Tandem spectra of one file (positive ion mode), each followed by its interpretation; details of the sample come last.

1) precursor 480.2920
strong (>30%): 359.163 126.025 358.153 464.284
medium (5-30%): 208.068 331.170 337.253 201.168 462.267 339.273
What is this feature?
Mass differences fit C2H8NO4P to 339.273. No formula scored well. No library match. tR 4.6 min.

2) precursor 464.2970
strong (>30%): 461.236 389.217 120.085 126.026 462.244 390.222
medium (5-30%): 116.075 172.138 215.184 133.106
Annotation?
No formula scored well. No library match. tR 4.6 min.

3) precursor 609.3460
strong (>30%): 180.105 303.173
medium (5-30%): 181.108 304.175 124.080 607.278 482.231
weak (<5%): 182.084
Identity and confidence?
Best ion formula, uncertain: C40H46N2NaO2+. Another ion of the same compound would help confirm this. Much of the strong signal is not assigned to this ion. tR 4.7 min.

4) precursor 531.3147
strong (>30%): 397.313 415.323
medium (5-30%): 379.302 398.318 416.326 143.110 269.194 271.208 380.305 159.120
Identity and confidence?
Best ion formula, uncertain: C27H48O8P+. A better scan would help confirm this. tR 4.8 min.

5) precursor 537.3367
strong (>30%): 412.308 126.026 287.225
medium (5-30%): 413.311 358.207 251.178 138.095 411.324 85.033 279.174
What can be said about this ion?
No formula scored well. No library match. tR 4.8 min.

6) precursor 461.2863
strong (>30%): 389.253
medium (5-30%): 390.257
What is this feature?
Tentative formulas, best first: C22H41N2O8+, score 0.11. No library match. tR 4.8 min.

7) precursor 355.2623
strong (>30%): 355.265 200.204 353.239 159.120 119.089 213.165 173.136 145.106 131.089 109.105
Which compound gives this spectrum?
Best ion formula, uncertain: C24H35O2+. A better scan would help confirm this. Much of the strong signal is not assigned to this ion. tR 4.9 min.

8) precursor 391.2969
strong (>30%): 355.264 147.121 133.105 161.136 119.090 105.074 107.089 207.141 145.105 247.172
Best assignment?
No formula scored well. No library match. tR 4.9 min.

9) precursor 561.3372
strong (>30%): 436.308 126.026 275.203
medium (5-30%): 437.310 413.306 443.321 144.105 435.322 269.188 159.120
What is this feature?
Tentative formulas, best first: C31H49N2O5S+, score 0.49. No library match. tR 4.9 min.

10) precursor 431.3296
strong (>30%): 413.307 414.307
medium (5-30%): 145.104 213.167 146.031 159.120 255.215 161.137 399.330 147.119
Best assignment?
No formula scored well. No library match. tR 4.9 min.

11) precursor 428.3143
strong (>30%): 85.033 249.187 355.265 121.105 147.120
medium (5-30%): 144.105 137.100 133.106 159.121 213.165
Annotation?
No formula scored well. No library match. tR 5.1 min.

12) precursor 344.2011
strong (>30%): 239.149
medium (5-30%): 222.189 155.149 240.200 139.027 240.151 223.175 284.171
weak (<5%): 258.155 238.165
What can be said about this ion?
Tentative formulas, best first: C16H30N3O3S+, score 0.10. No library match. tR 5.3 min.

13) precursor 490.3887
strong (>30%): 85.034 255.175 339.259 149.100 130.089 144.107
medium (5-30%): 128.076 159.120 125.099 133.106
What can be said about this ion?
Best ion formula, uncertain: C30H52NO4+. A better scan would help confirm this. tR 5.3 min.

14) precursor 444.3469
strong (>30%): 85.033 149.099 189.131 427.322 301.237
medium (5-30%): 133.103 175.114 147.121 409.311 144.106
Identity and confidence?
Mass differences fit NH3 to 427.322, H2O + NH3 to 409.311. No formula scored well. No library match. tR 5.6 min.

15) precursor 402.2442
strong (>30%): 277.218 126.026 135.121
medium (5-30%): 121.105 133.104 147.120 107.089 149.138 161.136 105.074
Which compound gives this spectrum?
No formula scored well. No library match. tR 5.7 min.

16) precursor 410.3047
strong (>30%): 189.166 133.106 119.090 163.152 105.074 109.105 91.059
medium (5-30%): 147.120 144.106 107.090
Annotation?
No formula scored well. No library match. tR 5.7 min.

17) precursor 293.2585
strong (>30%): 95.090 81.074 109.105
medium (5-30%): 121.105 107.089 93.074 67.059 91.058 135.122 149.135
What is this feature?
No formula scored well. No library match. tR 5.9 min.

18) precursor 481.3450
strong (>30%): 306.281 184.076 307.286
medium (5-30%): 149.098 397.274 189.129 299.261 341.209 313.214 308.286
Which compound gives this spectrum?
Tentative formulas, best first: C30H45N2O3+, score 0.28. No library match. tR 6.2 min.

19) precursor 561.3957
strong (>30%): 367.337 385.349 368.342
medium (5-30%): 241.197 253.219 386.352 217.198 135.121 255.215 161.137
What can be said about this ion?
No formula scored well. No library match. tR 6.9 min.

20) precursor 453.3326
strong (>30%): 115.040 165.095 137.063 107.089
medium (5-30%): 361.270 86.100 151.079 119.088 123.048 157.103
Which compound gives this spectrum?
No formula scored well. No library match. tR 6.9 min.

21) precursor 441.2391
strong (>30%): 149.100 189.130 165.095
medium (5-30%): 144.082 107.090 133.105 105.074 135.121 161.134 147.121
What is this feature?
Best ion formula, uncertain: C20H33N4O7+. This spectrum alone may not be enough to confirm it. tR 7.0 min.

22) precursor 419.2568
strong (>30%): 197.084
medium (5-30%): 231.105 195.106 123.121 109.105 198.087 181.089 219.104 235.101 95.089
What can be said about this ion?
No formula scored well. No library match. tR 7.0 min.

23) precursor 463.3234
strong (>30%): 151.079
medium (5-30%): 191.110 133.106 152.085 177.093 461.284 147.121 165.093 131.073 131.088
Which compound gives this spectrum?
Best ion formula, uncertain: C29H44NaO3+. Much of the strong signal is not assigned to this ion. tR 7.2 min.

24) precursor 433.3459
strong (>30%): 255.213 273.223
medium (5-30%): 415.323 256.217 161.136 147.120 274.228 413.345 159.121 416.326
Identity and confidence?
Tentative formulas, best first: C26H45N2O3+, score 0.14. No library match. tR 7.2 min.

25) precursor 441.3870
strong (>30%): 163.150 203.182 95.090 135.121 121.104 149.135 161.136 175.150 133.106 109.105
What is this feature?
No formula scored well. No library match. tR 7.5 min.

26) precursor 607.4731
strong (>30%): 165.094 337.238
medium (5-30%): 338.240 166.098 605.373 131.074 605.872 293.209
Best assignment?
Best ion formula, uncertain: C38H64NaO4+. Another ion of the same compound would help confirm this. tR 7.5 min.

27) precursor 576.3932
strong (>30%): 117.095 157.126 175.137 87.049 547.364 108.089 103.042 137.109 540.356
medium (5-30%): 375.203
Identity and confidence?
No formula scored well. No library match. tR 7.6 min.

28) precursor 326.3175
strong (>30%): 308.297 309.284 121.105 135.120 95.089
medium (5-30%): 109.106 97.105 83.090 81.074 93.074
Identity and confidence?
No formula scored well. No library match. tR 7.7 min.

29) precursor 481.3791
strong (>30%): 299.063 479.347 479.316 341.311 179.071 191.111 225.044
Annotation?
Reads as siloxane background ion. A better scan would help confirm this. tR 7.9 min.

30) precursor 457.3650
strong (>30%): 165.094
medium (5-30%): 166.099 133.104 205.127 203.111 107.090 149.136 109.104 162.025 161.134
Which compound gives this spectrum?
Best ion formula, uncertain: C30H49O3+. A better scan would help confirm this. tR 8.1 min.

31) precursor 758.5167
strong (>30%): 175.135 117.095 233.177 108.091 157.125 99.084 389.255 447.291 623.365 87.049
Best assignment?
No formula scored well. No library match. tR 8.3 min.

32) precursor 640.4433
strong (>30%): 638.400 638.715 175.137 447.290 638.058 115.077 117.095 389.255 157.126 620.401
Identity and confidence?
Best ion formula, uncertain: C35H62NO9+. tR 8.8 min.

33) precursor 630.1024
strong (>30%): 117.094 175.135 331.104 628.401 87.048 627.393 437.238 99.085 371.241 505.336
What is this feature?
Reads as siloxane background ion. A better scan would help confirm this. tR 9.0 min.

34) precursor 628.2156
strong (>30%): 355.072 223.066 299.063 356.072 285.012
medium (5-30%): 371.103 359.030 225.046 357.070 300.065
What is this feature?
Reads as siloxane background ion. tR 9.1 min.

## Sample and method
Organism: Mus musculus
Mass spectrometer: impact
Health: healthy
Infection phase: post
Treatment: uninfected control
Extract: 50% methanol
Material: feces
Time: day 90 post-infection
Method: LC-MS C18 positive ESI, maXis Impact
Latitude and longitude as deposited: 32.84 N, 117.26 W
